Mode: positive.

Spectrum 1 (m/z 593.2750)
(189.0548 100.0%) "C11H9O3+"
(261.1121 83.3%) "C15H17O4+"
(243.1017 42.6%) "C15H15O3+"
(163.0389 31.6%) "C9H7O3+"
(153.1279 25.0%) "C10H17O+"
(135.1166 15.1%) "C10H15+"
(262.1155 13.2%)
(190.0583 12.9%)
(279.1225 6.5%) "C15H19O5+"
(244.1059 6.1%)
(201.0546 3.5%)
(164.0426 3.2%)
(187.0400 3.1%)
(107.0858 3.0%)
(154.1301 2.9%)
(175.0382 2.3%)
Tentative composition C34H41O9+. (p = 0.66). RT 6.7 min.

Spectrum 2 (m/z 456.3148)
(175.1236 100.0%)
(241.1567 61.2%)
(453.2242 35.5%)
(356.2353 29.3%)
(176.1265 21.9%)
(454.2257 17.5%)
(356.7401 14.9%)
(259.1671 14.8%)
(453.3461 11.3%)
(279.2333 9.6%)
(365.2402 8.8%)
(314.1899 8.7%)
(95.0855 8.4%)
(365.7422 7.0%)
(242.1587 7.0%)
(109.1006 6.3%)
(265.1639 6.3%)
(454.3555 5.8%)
Low-mass fragments fit 95.0855 C7H11+. RT 6.8 min.

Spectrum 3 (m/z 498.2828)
(313.2737 100.0%) "C19H37O3+"
(314.2769 24.1%)
(155.0104 13.7%) "C3H8O5P+"
(326.2693 11.3%) "C19H36NO3+"
(173.0204 9.5%) "C3H10O6P+"
(98.9847 6.1%) "H4O4P+"
(239.2373 5.2%) "C16H31O+"
(88.0396 5.1%) "C3H6NO2+"
(393.2415 3.8%)
(189.0547 3.7%)
(315.2800 3.3%)
(327.2739 3.2%)
(495.3433 2.7%)
(106.0500 2.0%)
Probably LPS 16:0, C22H44NO9P, as [M+H]+. (p = 0.76). RT 6.9 min.

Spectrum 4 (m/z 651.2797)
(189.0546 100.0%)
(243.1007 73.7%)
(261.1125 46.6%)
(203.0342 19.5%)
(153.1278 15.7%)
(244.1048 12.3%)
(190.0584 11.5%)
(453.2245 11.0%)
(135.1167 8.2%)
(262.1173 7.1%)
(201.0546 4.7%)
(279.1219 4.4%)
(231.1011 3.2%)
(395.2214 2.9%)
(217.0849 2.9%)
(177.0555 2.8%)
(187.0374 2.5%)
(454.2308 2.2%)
Low-mass fragments fit 153.1278 C10H17O+, 135.1167 C10H15+. RT 6.9 min.

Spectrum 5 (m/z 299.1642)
(187.0391 100.0%) "C11H7O3+"
(243.1008 17.1%) "C15H15O3+ (loss of C4H8)"
(131.0481 17.0%)
(159.0450 13.0%) "C10H7O2+"
(189.0522 8.0%)
(188.0440 7.8%)
(163.0406 7.7%)
(135.1159 5.3%) "C10H15+"
(244.1049 4.6%)
(185.0627 3.9%)
(107.0849 3.5%)
(190.0604 3.1%)
(177.0442 3.0%)
Tentative composition C19H23O3+. This spectrum alone may not be enough to confirm it. (p = 0.72). RT 7.1 min.
Chance of each structure for C19H22O3 [M+H]+: 8-(3',3'-dimethylallyl)-7-(3',3'-dimethylallyloxy)coumarin, CC(C)=CCOc1ccc2ccc(=O)oc2c1CC=C(C)C 0.20; other 0.80

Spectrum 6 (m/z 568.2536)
(219.0656 100.0%) "C12H11O4+"
(273.1130 36.0%) "C16H17O4+"
(243.1018 34.5%) "C15H15O3+"
(189.0546 29.5%) "C11H9O3+"
(261.1123 20.3%) "C15H17O4+"
(291.1231 15.5%) "C16H19O5+"
(220.0692 12.2%)
(274.1166 6.9%)
(313.1042 6.6%)
(244.1048 6.0%)
(262.1156 4.0%)
(292.1273 3.2%)
(190.0586 3.0%)
(187.0380 2.5%)
(201.0552 2.5%)
(283.0942 2.2%)
(245.1141 2.1%)
(231.0652 2.1%)
Tentative composition C31H38NO9+. Another ion of the same compound would help confirm this. (p = 0.71). RT 7.1 min.

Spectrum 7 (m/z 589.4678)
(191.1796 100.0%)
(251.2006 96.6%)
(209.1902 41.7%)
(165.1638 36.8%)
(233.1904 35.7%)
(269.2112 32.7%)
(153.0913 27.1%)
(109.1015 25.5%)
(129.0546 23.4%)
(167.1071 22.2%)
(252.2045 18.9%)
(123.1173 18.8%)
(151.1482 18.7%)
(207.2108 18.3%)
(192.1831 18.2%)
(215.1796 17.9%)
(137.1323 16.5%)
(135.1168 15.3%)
Ranked ion formulas (unconfirmed): C33H65O8+ 0.85. The first would be C33H64O8 as [M+H]+. Assuming C33H65O8+: main product ions: 269.2112 C16H29O3+, 251.2006 C16H27O2+, 233.1904 C16H25O+, 215.1796 C16H23+, 209.1902 C14H25O+, 207.2108 C15H27+, 191.1796 C14H23+, 167.1071 C10H15O2+, 165.1638 C12H21+, 153.0913 C9H13O2+, 151.1482 C11H19+, 137.1323 C10H17+, 135.1168 C10H15+, 129.0546 C6H9O3+, 123.1173 C9H15+, 109.1015 C8H13+. RT 7.3 min.

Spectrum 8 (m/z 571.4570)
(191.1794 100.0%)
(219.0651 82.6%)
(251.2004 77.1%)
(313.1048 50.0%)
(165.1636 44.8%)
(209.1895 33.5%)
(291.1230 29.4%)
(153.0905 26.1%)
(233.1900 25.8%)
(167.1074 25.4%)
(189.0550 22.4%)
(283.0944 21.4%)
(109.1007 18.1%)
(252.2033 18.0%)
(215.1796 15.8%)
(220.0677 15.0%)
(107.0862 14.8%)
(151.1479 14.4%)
Low-mass fragments fit 165.1636 C12H21+, 151.1479 C11H19+, 109.1007 C8H13+. RT 7.3 min.

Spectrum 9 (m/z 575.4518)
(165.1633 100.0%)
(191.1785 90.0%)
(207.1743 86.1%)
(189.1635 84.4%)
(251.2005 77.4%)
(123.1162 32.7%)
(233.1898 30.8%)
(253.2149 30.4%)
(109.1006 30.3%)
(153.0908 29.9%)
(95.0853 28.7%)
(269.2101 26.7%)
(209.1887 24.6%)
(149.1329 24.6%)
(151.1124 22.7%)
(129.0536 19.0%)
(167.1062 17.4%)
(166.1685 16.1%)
Low-mass fragments fit 165.1633 C12H21+, 149.1329 C11H17+, 95.0853 C7H11+. RT 7.4 min.

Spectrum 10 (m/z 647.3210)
(163.0390 100.0%) "C9H7O3+"
(153.1271 80.6%) "C10H17O+"
(135.1170 43.6%) "C10H15+"
(297.1485 17.3%) "C19H21O3+"
(164.0417 9.7%)
(154.1308 9.5%)
(107.0855 6.8%) "C8H11+"
(315.1589 6.0%) "C19H23O4+"
(175.0403 5.1%)
(136.1201 4.4%)
(189.0545 4.4%) "C11H9O3+"
(201.0539 4.0%) "C12H9O3+"
(213.0549 4.0%)
(298.1531 4.0%)
(93.0695 3.4%)
(199.0400 3.0%)
(215.0688 2.7%)
(241.0849 2.3%)
Tentative composition C38H47O9+. (p = 0.82). RT 7.5 min.

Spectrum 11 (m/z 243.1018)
(131.0491 100.0%) "C9H7O+"
(189.0534 64.8%)
(173.0598 23.8%) "C11H9O2+ (loss of C4H6O)"
(145.0653 17.8%) "C10H9O+ (loss of C5H6O2)"
(159.0437 17.8%) "C10H7O2+ (loss of C5H8O)"
(175.0405 17.0%)
(103.0534 15.8%) "C8H7+"
(213.0562 14.8%)
(147.0449 12.0%) "C9H7O2+ (loss of C6H8O)"
(128.0605 10.7%)
(129.0689 10.1%)
(199.0390 9.8%) "C12H7O3+ (loss of C3H8)"
(201.0529 9.6%)
(117.0699 9.4%) "C9H9+"
(155.0871 8.8%)
(115.0556 8.5%)
(160.0496 8.4%)
(187.0371 7.8%)
Tentative composition C15H15O3+. This spectrum alone may not be enough to confirm it. (p = 0.79). RT 7.5 min.

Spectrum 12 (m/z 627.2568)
(627.2565 100.0%) "precursor"
(465.2242 59.9%) "C26H34NaO6+"
(242.0549 26.5%) "C12H11NaO4+•"
(466.2302 26.0%)
(296.1019 17.9%) "C16H17NaO4+•"
(283.0947 17.7%) "C15H16NaO4+"
(313.1054 16.2%) "C16H18NaO5+"
(624.0343 11.5%)
(295.0939 7.6%) "C16H16NaO4+"
(260.0656 6.6%) "C12H13NaO5+•"
(311.0930 5.9%)
(467.2378 5.8%)
(297.1055 4.9%)
(255.1004 4.7%)
(435.2186 4.7%)
(243.0586 3.7%)
(436.2195 3.4%)
(367.1523 3.3%) "C20H24NaO5+"
Tentative composition C35H40NaO9+. (p = 0.56). RT 7.7 min.

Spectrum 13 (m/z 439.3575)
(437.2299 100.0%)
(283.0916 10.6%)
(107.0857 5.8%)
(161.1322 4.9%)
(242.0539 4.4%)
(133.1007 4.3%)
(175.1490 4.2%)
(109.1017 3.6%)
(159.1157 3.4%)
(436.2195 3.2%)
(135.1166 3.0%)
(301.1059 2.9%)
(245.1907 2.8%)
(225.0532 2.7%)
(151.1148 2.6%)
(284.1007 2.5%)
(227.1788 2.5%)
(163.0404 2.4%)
Tentative composition C30H47O2+. Much of the strong signal is not assigned to this ion. RT 7.7 min.

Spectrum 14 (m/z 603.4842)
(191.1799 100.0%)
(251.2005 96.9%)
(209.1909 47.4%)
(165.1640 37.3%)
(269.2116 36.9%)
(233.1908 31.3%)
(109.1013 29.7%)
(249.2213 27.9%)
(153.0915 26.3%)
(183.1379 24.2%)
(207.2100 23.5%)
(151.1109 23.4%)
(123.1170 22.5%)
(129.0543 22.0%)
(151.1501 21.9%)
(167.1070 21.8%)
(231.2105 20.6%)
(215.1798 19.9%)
Low-mass fragments fit 167.1070 C10H15O2+, 165.1640 C12H21+, 153.0915 C9H13O2+, 129.0543 C6H9O3+, 123.1170 C9H15+, 109.1013 C8H13+. RT 7.9 min.

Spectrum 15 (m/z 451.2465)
(121.0280 100.0%) "C7H5O2+"
(451.2452 36.1%) "precursor"
(315.1194 19.7%) "C16H20NaO5+"
(122.0313 8.7%)
(449.2301 4.7%)
(316.1288 3.6%)
(154.9408 2.4%)
Tentative composition C26H36NaO5+. This scan alone may not settle the call. (p = 0.73). RT 7.9 min.

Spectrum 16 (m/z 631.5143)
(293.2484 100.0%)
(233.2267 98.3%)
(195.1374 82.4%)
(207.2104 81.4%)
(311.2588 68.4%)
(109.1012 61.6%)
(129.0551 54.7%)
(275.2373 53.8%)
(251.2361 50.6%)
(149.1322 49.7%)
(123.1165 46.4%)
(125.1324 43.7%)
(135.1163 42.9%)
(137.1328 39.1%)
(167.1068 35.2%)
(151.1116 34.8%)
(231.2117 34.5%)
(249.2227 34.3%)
Ranked ion formulas (unconfirmed): C36H71O8+ 0.84. The first would be C36H70O8 as [M+H]+. Assuming C36H71O8+: peaks explained: 311.2588 C19H35O3+, 293.2484 C19H33O2+, 275.2373 C19H31O+, 251.2361 C17H31O+, 233.2267 C17H29+, 231.2117 C17H27+, 207.2104 C15H27+, 195.1374 C12H19O2+, 167.1068 C10H15O2+, 151.1116 C10H15O+, 149.1322 C11H17+, 137.1328 C10H17+, 135.1163 C10H15+, 129.0551 C6H9O3+, 125.1324 C9H17+, 123.1165 C9H15+, 109.1012 C8H13+. RT 8.0 min.

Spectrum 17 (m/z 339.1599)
(203.0340 100.0%) "C11H7O4+ from *Oc1c2ccoc2cc2oc(=O)ccc12"
(147.0440 12.8%) "C9H7O2+"
(204.0374 10.5%)
(159.0441 6.8%) "C10H7O2+"
(131.0490 3.0%)
(175.0385 2.4%)
[M+H]+ of C21H22O4, probably Bergamottin, CC(C)=CCCC(C)=CCOc1c2ccoc2cc2oc(=O)ccc12. (p = 0.72). RT 8.0 min.
Chance of each structure for C21H22O4 [M+H]+: Bergamottin, CC(C)=CCCC(C)=CCOc1c2ccoc2cc2oc(=O)ccc12 0.72; other 0.28

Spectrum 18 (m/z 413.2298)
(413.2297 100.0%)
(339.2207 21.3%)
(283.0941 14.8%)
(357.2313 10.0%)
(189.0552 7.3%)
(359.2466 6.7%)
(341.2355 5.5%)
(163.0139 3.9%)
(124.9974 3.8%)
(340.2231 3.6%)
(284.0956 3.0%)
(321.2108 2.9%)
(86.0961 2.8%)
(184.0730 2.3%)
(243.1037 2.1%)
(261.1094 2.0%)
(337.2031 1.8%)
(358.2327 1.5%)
Low-mass fragments fit 86.0961 C5H12N+. RT 8.0 min.

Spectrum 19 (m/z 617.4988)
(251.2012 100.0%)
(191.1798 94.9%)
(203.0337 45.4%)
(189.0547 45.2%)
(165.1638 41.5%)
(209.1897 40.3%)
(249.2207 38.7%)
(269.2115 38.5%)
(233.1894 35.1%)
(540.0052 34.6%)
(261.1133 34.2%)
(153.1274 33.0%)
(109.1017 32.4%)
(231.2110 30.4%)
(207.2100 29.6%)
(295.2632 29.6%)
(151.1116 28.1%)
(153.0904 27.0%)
Low-mass fragments fit 165.1638 C12H21+, 153.1274 C10H17O+, 151.1116 C10H15O+, 109.1017 C8H13+. RT 8.1 min.

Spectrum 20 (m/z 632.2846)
(203.0339 100.0%) "C11H7O4+"
(283.0938 69.9%)
(435.2140 60.5%)
(261.1124 56.7%) "C15H17O4+"
(189.0551 51.3%) "C11H9O3+"
(153.1281 42.6%) "C10H17O+"
(255.0992 39.5%)
(436.2223 36.0%)
(267.0985 29.4%)
(243.1009 22.5%) "C15H15O3+"
(212.0445 20.2%)
(135.1164 19.9%) "C10H15+"
(204.0370 14.6%)
(377.1348 12.6%)
(262.1154 11.8%)
(241.0487 11.3%) "C14H9O4+"
(190.0595 8.6%)
(215.0336 8.4%) "C12H7O4+"
Tentative composition C36H42NO9+. Another ion of the same compound would help confirm this. (p = 0.62). RT 8.2 min.

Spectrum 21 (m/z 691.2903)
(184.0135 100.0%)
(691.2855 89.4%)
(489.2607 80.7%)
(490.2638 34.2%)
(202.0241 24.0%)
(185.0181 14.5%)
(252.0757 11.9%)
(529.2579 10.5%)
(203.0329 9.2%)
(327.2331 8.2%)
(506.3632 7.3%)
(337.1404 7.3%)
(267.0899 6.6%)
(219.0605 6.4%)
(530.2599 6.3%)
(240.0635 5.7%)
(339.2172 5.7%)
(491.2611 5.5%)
Ranked ion formulas (unconfirmed): C37H48N4O3PS2+ 0.22. RT 8.4 min.

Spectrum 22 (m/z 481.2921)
(481.2926 100.0%) "precursor"
(355.2242 43.8%) "C21H32NaO3+"
(356.2285 12.1%)
(373.2359 2.9%) "C21H34NaO4+"
(479.3487 2.9%)
(357.2333 1.1%)
(374.2402 0.9%)
Ion C28H42NaO5+, likely [M+Na]+ of C28H42O5; structure open. (p = 0.79). RT 8.5 min.
Chance of each structure for C28H42O5 [M+Na]+: Chaxine B, CC(C)C(C)C=CC(C)C1CCC2C(=CC(=O)OC3(C)CCC(O)CC3=O)C(=O)CCC21C 0.30; CC(C)C(C)C=CC(C)C1CCC2C(=CC(=O)OC3CCC(C)(O)C(=O)C3)C(=O)CCC21C 0.03; other 0.67

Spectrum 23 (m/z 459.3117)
(315.2314 100.0%) "C21H31O2+"
(149.1325 94.0%) "C11H17+"
(191.1068 35.3%) "C12H15O2+"
(219.2103 30.6%) "C16H27+"
(316.2329 29.1%)
(121.1010 22.3%) "C9H13+"
(135.1153 20.8%)
(245.1540 20.6%) "C16H21O2+"
(339.2186 18.8%)
(163.1485 17.6%) "C12H19+"
(107.0863 15.1%) "C8H11+"
(150.1345 13.7%)
(231.1398 13.7%)
(185.1335 11.6%) "C14H17+"
(147.1171 11.5%) "C11H15+"
(133.1011 11.1%) "C10H13+"
(199.1452 10.7%)
(220.2130 10.0%)
Ion C28H43O5+, likely [M+H]+ of C28H42O5; structure open. (p = 0.83). RT 8.5 min.
Chance of each structure for C28H42O5 [M+H]+: Chaxine B, CC(C)C(C)C=CC(C)C1CCC2C(=CC(=O)OC3(C)CCC(O)CC3=O)C(=O)CCC21C 0.19; other 0.81

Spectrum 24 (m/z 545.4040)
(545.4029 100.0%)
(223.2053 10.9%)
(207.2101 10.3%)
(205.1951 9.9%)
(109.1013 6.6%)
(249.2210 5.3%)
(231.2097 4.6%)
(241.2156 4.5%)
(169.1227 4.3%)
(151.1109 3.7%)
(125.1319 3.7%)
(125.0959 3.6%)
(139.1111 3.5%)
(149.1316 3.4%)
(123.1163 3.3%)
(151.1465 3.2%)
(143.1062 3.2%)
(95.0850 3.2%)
Ranked ion formulas (unconfirmed): C30H57O8+ 0.23. Low-mass fragments fit 169.1227 C10H17O2+, 143.1062 C8H15O2+, 125.0959 C8H13O+, 109.1013 C8H13+. RT 8.5 min.

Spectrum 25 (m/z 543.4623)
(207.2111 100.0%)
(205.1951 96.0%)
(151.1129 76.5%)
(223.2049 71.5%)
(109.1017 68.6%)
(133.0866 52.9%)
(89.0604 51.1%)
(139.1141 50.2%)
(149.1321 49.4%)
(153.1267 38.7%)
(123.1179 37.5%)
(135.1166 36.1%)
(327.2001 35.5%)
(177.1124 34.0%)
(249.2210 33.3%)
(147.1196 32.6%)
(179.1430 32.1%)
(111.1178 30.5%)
Low-mass fragments fit 149.1321 C11H17+, 135.1166 C10H15+, 109.1017 C8H13+. RT 8.5 min.

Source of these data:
Source given for the study: food metagenome
Instrument: maXis
Study design: Global FoodOmics survey of fruit and vegetable metabolomes from many different foods, extracted with ethanol and profiled by untargeted LC-MS/MS. Each food item is a separate sample, with blanks and a standard mix as controls.
This injection: material: mold of outer skin of polluted orange; extract: ethanol; method: dilution 1x
Project: GFOP - Food - Plate16 fruit/veg
